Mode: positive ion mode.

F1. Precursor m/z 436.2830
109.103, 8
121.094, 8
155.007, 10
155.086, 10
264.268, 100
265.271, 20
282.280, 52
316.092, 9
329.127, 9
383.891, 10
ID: Tentative composition C21H43NO6P+. A better scan would help confirm this. (p = 0.76). Observed at 6.2 min.
Annotated peaks: m/z 155.086 C12H11+; m/z 264.268 C18H34N+

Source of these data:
Organism or sample type: Mus musculus
Instrument: impact
Study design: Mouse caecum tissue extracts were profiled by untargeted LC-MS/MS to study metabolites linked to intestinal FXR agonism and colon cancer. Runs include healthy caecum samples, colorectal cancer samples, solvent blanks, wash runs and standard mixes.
Extract: methanol-water (1:1)
Material: caecum tissue
Method: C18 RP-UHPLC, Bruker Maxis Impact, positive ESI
Health: healthy
Data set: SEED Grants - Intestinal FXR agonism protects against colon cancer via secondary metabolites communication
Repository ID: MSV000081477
